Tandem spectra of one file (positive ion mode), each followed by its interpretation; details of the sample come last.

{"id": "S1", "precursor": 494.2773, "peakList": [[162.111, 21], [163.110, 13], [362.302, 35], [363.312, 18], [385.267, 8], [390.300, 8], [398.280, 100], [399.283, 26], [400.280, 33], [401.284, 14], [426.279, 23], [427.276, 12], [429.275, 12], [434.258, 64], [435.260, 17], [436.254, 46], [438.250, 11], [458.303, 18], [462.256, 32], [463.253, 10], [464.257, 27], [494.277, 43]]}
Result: [M+H]+ of C25H45Cl2NO4; a weak lead is Columbamide F, COCC(COC(C)=O)N(C)C(=O)CCC=CCCCCC(Cl)CCCCCCCCCl or something close to it. Class: Fatty Acyls. Eluted at 8.3 min.
Chance of each structure for C25H45Cl2NO4 [M+H]+: Columbamide F, COCC(COC(C)=O)N(C)C(=O)CCC=CCCCCC(Cl)CCCCCCCCCl, p=0.40; something else, p=0.60
Peaks: 162.111: C7H16NO3+; 163.110: C11H15O+; 362.302: C23H40NO2+; 398.280: C23H41ClNO2+ loss of C2H5ClO2; 426.279: C24H41ClNO3+ loss of CH5ClO; 427.276: C22H45Cl2O3+ loss of C3HNO; 429.275: C24H42ClO4+ loss of CH4ClN; 434.258: C23H42Cl2NO2+ loss of C2H4O2; 438.250: C22H42Cl2NO3+ loss of C3H4O; 458.303: C25H45ClNO4+ loss of HCl; 462.256: C24H42Cl2NO3+ loss of CH4O; 494.277: C25H46Cl2NO4+ precursor

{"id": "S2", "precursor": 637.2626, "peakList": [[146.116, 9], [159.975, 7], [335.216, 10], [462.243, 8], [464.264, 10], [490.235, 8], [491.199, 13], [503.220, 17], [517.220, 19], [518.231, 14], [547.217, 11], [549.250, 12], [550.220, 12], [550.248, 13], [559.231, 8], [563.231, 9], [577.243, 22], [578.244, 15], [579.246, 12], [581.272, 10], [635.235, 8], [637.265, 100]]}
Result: Ion formula probably C33H42NaO11+. Eluted at 8.3 min.
Peaks: 335.216: C18H32NaO4+; 491.199: C27H32NaO7+; 637.265: C33H42NaO11+ precursor

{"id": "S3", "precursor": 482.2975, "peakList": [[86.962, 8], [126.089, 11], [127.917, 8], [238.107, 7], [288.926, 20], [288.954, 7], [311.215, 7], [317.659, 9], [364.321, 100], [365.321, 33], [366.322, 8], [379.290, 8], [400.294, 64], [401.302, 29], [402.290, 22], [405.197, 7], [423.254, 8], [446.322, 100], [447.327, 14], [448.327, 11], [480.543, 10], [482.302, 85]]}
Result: C25H46ClNNaO4+; most likely C25H46ClNO4 as [M+Na]+. No structure assigned. A better scan would help confirm this. Eluted at 8.9 min.
Chance of each structure for C25H46ClNO4 [M+Na]+: CCCCCCCCC(Cl)CCCCC=CCCC(=O)N(C)C(COC)COC(C)=O (in silico), p=0.12; something else, p=0.88
Peaks: 126.089: C5H13NNaO+; 311.215: C19H32ClO+; 401.302: C24H42NaO3+ loss of CH4ClNO; 402.290: C24H42ClNNa+ loss of CH4O4; 446.322: C25H45NNaO4+ loss of HCl; 482.302: C25H46ClNNaO4+ precursor

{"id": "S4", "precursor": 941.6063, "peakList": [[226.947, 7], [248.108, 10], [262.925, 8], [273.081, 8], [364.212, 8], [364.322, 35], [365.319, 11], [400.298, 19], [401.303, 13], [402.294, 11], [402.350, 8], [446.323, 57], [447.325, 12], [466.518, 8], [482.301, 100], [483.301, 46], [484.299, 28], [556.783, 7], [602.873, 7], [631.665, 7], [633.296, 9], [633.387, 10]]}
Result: Ion formula probably C50H92Cl2N2NaO8+. Another ion of the same compound would help confirm this. Eluted at 9.0 min.
Peaks: 402.350: C24H49ClNO+

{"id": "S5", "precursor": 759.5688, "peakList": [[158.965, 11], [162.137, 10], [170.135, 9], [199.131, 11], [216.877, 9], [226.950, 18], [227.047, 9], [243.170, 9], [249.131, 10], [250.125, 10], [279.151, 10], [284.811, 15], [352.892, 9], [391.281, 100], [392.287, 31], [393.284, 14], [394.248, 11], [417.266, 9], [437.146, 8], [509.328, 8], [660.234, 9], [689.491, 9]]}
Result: Ion formula probably C44H80NaO8+. A better scan would help confirm this. Eluted at 10.1 min.
Peaks: 243.170: C15H24NaO+; 249.131: C11H21O6+; 689.491: C39H70NaO8+ loss of C5H10

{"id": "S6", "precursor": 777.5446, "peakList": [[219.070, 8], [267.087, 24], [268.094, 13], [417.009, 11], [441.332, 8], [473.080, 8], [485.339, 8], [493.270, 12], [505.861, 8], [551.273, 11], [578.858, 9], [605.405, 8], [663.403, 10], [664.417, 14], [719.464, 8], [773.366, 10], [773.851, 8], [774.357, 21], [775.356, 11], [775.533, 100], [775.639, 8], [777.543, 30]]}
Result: Ion formula probably C43H79NaO8P+. Another ion of the same compound would help confirm this. Eluted at 12.5 min.

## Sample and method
Species: Cyanobacteria
Mass spectrometer: maXis
Study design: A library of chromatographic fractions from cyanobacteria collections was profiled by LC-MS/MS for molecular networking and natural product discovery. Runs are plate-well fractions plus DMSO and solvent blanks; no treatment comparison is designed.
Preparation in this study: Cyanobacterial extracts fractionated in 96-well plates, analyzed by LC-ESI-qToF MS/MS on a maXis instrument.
Method: LC-ESI-qToF MS/MS, maXis
Dataset: Cyanobacteria
